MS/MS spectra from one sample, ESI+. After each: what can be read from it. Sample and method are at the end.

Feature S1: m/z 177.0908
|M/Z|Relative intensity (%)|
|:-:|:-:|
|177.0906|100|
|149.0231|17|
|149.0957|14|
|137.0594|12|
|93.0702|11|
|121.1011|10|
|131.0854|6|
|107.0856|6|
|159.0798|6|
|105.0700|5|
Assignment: Low-mass fragments fit 149.0957 C10H13O+, 131.0854 C10H11+, 107.0856 C8H11+, 105.0700 C8H9+, 93.0702 C7H9+. Formula: undetermined. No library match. It comes off at 54.6 min.

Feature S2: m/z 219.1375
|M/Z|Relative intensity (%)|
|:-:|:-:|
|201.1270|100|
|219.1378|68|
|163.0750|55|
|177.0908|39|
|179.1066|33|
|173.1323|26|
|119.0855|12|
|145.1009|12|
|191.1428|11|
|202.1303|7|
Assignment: Low-mass fragments fit 173.1323 C13H17+, 145.1009 C11H13+, 119.0855 C9H11+. Formula: undetermined. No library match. It comes off at 54.7 min.

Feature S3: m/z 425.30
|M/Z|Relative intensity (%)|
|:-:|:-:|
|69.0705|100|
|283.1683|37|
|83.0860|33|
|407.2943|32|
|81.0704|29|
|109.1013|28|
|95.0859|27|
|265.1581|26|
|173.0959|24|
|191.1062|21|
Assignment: Low-mass fragments fit 109.1013 C8H13+, 95.0859 C7H11+. Formula: undetermined. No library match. It comes off at 55.2 min.

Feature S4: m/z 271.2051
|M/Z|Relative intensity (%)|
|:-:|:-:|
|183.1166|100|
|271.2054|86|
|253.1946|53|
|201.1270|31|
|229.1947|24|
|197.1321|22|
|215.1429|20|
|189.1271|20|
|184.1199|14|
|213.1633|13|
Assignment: Formula: undetermined. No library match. It comes off at 55.3 min.

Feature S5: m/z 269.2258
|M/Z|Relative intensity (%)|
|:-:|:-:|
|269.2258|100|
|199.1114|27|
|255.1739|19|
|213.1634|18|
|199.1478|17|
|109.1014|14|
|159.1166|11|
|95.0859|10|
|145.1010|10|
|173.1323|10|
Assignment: Low-mass fragments fit 173.1323 C13H17+, 159.1166 C12H15+, 145.1010 C11H13+, 109.1014 C8H13+, 95.0859 C7H11+. Formula: undetermined. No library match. It comes off at 54.8 min.

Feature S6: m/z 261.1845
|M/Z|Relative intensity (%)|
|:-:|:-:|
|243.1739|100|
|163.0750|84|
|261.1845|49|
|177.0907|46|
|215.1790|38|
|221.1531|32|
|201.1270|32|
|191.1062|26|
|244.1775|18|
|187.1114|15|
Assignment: Formula: undetermined. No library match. It comes off at 54.6 min.

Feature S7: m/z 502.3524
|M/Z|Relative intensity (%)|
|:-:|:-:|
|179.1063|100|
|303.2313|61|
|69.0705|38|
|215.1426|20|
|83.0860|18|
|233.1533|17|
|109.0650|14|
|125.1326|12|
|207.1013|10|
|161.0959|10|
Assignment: Low-mass fragments fit 125.1326 C9H17+, 109.0650 C7H9O+. Formula: undetermined. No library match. It comes off at 54.8 min.

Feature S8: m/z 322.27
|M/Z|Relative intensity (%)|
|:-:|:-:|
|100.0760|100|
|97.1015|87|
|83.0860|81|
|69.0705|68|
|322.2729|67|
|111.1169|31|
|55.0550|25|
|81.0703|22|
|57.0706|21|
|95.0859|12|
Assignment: Low-mass fragments fit 111.1169 C8H15+, 100.0760 C5H10NO+, 97.1015 C7H13+. Formula: undetermined. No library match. It comes off at 55.6 min.

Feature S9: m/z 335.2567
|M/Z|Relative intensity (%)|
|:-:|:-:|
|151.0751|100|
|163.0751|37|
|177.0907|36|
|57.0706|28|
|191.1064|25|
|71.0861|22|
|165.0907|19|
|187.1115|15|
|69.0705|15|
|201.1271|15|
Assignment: Low-mass fragments fit 151.0751 C9H11O2+. Formula: undetermined. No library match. It comes off at 54.8 min.

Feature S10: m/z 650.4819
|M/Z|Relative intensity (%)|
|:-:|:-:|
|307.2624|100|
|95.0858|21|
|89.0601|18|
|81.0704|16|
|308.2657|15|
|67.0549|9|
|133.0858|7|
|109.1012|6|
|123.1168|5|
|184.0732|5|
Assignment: Low-mass fragments fit 133.0858 C6H13O3+, 123.1168 C9H15+, 109.1012 C8H13+, 95.0858 C7H11+, 89.0601 C4H9O2+. Possible markers: 89.0601 (polyethylene glycol unit). Formula: undetermined. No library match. It comes off at 55.9 min.

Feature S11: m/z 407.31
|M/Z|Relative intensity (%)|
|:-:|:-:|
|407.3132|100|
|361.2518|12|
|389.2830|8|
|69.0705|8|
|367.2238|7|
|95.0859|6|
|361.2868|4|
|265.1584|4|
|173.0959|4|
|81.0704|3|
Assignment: Low-mass fragments fit 95.0859 C7H11+. Formula: undetermined. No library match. It comes off at 54.9 min.

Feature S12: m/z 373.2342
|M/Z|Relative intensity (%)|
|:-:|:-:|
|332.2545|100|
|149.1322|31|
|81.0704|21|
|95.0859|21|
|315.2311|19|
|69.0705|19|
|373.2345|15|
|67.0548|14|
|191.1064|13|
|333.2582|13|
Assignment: Low-mass fragments fit 149.1322 C11H17+, 95.0859 C7H11+. Formula: undetermined. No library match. It comes off at 54.7 min.

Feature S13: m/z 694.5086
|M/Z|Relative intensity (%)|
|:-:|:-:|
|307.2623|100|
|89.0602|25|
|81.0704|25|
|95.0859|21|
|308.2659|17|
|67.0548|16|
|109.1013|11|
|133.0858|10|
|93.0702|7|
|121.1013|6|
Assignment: Low-mass fragments fit 133.0858 C6H13O3+, 109.1013 C8H13+, 95.0859 C7H11+, 93.0702 C7H9+. Formula: undetermined. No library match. It comes off at 55.8 min.

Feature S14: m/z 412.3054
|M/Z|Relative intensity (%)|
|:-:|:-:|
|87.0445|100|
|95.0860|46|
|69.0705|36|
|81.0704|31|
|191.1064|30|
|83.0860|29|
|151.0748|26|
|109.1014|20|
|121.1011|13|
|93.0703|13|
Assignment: Low-mass fragments fit 109.1014 C8H13+, 87.0445 C4H7O2+. Formula: undetermined. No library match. It comes off at 55.2 min.

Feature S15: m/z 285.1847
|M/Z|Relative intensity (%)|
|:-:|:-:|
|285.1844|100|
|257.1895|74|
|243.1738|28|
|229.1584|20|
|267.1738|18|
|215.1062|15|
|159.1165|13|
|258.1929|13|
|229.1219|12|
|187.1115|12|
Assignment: Low-mass fragments fit 159.1165 C12H15+. Formula: undetermined. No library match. It comes off at 55.1 min.

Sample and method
Organism or sample type: Aspergillus wentii
MS platform: Q Exactive
Data set: FAC-MS A terreus
Repository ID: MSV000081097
